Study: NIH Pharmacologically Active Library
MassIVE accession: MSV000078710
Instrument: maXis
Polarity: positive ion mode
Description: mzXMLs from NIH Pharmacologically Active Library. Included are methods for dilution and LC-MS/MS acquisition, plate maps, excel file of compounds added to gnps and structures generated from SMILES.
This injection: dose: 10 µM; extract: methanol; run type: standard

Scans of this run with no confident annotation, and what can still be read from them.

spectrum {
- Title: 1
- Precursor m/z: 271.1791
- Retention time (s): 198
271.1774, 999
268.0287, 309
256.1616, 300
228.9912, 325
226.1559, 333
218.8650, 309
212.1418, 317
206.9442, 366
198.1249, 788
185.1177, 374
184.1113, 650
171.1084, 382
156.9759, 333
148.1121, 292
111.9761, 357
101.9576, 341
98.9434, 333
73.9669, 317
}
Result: Best ion formula, uncertain: C17H23N2O+. This scan alone may not settle the call. Much of the strong signal is not assigned to this ion.

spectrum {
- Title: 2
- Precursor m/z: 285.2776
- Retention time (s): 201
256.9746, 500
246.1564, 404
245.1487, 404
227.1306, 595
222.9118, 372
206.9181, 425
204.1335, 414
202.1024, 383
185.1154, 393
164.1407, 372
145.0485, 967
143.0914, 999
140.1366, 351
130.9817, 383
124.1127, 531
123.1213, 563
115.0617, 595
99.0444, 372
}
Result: Best ion formula, uncertain: C18H37O2+. This scan alone may not settle the call. Much of the strong signal is not assigned to this ion.

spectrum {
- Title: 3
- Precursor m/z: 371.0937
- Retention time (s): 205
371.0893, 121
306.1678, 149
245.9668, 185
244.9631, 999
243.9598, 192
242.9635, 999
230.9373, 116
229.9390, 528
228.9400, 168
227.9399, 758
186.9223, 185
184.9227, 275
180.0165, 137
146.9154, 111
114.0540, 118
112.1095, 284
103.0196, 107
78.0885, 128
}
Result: Best ion formula, uncertain: C16H24BrN2O3+. Much of the strong signal is not assigned to this ion.

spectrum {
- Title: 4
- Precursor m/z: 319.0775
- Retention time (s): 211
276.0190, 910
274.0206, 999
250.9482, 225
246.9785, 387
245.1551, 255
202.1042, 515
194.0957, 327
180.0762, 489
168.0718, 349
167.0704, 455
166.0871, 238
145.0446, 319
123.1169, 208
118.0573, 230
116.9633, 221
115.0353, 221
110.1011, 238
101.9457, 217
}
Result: Tentatively Brompheniramine, CN(C)CCC(c1ccc(Br)cc1)c1ccccn1 (C16H19BrN2, [M+H]+). Much of the strong signal is not assigned to this ion.

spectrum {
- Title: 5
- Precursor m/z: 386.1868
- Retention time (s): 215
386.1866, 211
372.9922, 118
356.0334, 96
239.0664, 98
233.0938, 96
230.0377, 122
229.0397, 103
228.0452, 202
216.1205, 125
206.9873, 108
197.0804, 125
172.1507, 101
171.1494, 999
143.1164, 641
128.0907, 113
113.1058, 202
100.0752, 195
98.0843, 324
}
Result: Ion C21H28N3O2S+, likely [M+H]+ of C21H27N3O2S; structure open. Likely class: Benzothiazines.
Possible structures for C21H27N3O2S [M+H]+ (probability): OCCN1CCN(CCCN2c3ccccc3Sc3cc(O)ccc32)CC1 (in silico): 0.11 | OCCN1CCN(CCCN2c3ccccc3Sc3ccc(O)cc32)CC1 (in silico): 0.05 | O=S1c2ccccc2N(CCCN2CCN(CCO)CC2)c2ccccc21 (in silico): 0.04 | not listed: 0.80
Peak formulas, by exact mass: 386.1866 precursor | 233.0938 C17H13O+ (C4H15N3OS lost) | 230.0377 C11H8N3OS+ (C10H20O lost) | 229.0397 C12H9N2OS+ (C9H19NO lost) | 228.0452 C13H10NOS+ (C8H18N2O lost) | 171.1494 C9H19N2O+ | 143.1164 C7H15N2O+ | 113.1058 C6H13N2+ | 100.0752 C5H10NO+

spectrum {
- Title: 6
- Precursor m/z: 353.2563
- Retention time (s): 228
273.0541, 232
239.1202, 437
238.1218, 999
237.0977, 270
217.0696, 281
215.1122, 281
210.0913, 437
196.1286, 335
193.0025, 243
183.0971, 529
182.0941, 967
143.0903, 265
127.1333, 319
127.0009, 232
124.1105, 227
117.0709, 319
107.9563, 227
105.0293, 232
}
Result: Best ion formula, uncertain: C23H33N2O+. Much of the strong signal is not assigned to this ion.

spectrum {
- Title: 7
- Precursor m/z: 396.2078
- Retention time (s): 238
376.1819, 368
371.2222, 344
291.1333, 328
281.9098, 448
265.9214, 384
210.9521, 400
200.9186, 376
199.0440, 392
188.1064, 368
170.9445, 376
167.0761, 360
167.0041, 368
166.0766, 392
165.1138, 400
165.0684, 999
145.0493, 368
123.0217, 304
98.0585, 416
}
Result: Tentatively Spiperone, O=C(CCCN1CCC2(CC1)C(=O)NCN2c1ccccc1)c1ccc(F)cc1 (C23H26FN3O2, [M+H]+). Likely class: Organooxygen compounds.
Possible structures for C23H26FN3O2 [M+H]+ (probability): Spiperone, O=C(CCCN1CCC2(CC1)C(=O)NCN2c1ccccc1)c1ccc(F)cc1: 0.61 | not listed: 0.39
Peak formulas, by exact mass: 166.0766 C8H9FN3+ | 165.0684 C13H9+ | 98.0585 C5H8NO+

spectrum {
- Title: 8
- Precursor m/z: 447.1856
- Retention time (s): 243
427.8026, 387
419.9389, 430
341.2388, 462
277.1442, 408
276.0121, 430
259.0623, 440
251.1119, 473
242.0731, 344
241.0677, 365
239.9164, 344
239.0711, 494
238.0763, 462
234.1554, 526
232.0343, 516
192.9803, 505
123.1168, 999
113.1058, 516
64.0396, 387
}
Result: [M+H]+ of C22H30N4O2S2; probably Thioproperazine, CN1CCN(CCCN2c3ccccc3Sc3ccc(S(=O)(=O)N(C)C)cc32)CC1 or a near isomer. This scan alone may not settle the call.
Possible structures for C22H30N4O2S2 [M+H]+ (probability): Thioproperazine, CN1CCN(CCCN2c3ccccc3Sc3ccc(S(=O)(=O)N(C)C)cc32)CC1: 0.44 | CN1CCN(CCCN2c3ccccc3Sc3cc(S(=O)(=O)N(C)C)ccc32)CC1: 0.04 | not listed: 0.52
Peak formulas, by exact mass: 276.0121 C13H10NO2S2+ (C9H21N3 lost) | 241.0677 C15H13OS+ | 123.1168 C9H15+ | 113.1058 C6H13N2+ | 64.0396 CH6NO2+

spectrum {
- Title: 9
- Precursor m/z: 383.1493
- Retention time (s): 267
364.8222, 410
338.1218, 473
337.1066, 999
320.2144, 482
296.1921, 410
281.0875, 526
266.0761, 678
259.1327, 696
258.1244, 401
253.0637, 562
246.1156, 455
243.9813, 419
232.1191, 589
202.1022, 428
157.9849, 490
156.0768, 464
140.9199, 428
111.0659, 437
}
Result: Best ion formula, uncertain: C22H24ClN2O2+. Much of the strong signal is not assigned to this ion.

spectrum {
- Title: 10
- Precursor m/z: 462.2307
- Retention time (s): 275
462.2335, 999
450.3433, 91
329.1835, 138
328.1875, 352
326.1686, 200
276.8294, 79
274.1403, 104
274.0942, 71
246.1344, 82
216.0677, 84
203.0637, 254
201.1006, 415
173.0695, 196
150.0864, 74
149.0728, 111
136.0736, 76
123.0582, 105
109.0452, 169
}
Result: [M+H]+ of C28H29F2N3O, probably pimozide, O=c1[nH]c2ccccc2n1C1CCN(CCCC(c2ccc(F)cc2)c2ccc(F)cc2)CC1.
Possible structures for C28H29F2N3O [M+H]+ (probability): pimozide, O=c1[nH]c2ccccc2n1C1CCN(CCCC(c2ccc(F)cc2)c2ccc(F)cc2)CC1: 0.87 | O=c1[nH]c2ccccc2n1C1CCN(CCCC(c2ccc(F)cc2)c2ccccc2F)CC1: 0.04 | O=c1[nH]c2ccccc2n1C1CCN(CCCC(c2cccc(F)c2)c2cccc(F)c2)CC1: 0.04 | not listed: 0.05
Peak formulas, by exact mass: 462.2335 precursor | 329.1835 C20H23F2N2+ (C8H7NO lost) | 328.1875 C21H24F2N+ (C7H6N2O lost) | 274.1403 C17H18F2N+ (C11H12N2O lost) | 274.0942 C17H12N3O+ (C11H18F2 lost) | 203.0637 C13H9F2+ | 201.1006 C12H13N2O+ | 173.0695 C10H9N2O+ | 136.0736 C8H10NO+

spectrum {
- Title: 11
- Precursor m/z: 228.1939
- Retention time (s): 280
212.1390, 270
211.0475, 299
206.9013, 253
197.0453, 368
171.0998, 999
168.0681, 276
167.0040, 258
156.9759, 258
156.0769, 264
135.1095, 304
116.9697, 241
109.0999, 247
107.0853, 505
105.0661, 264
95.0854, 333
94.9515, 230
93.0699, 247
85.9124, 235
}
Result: Best ion formula, uncertain: C13H26NO2+. This scan alone may not settle the call. Much of the strong signal is not assigned to this ion.

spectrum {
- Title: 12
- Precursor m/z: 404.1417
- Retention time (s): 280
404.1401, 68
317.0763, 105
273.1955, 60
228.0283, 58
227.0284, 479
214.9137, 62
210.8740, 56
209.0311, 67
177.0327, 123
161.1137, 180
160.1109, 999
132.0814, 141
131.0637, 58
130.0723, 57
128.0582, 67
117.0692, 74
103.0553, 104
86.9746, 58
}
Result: [M+H]+ of C20H19F6NO, probably FC(F)(F)c1cc(COC2CCCNC2c2ccccc2)cc(C(F)(F)F)c1.
Possible structures for C20H19F6NO [M+H]+ (probability): FC(F)(F)c1cc(COC2CCCNC2c2ccccc2)cc(C(F)(F)F)c1: 0.83 | not listed: 0.17
Peak formulas, by exact mass: 404.1401 precursor | 317.0763 C16H11F6+ (C4H9NO lost) | 227.0284 C9H5F6+ (C11H15NO lost)

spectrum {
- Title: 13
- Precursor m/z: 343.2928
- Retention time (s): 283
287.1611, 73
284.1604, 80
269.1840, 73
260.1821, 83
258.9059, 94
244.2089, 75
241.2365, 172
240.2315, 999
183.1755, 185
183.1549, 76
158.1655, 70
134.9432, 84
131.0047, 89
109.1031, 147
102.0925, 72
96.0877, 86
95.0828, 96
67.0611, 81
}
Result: Best ion formula, uncertain: C19H39N2O3+. Likely class: Carboxylic acids and derivatives.
Peak formulas, by exact mass: 240.2315 C15H30NO+ (C4H9NO2 lost) | 183.1755 C12H23O+ (C7H16N2O2 lost) | 102.0925 C5H12NO+

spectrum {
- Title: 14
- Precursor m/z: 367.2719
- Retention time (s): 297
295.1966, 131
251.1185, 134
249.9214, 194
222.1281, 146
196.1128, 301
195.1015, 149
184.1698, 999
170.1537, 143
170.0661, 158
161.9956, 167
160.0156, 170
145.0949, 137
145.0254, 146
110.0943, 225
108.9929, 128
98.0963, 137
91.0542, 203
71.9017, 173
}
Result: Tentatively bepridil, CC(C)COCC(CN(Cc1ccccc1)c1ccccc1)N1CCCC1 (C24H34N2O, [M+H]+). Much of the strong signal is not assigned to this ion.

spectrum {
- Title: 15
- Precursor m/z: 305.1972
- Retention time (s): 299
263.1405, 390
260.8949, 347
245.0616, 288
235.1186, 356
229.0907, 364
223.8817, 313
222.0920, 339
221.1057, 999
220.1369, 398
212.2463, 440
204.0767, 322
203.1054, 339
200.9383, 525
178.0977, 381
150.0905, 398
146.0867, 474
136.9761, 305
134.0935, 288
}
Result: Best ion formula, uncertain: C16H25N4O2+. Much of the strong signal is not assigned to this ion.
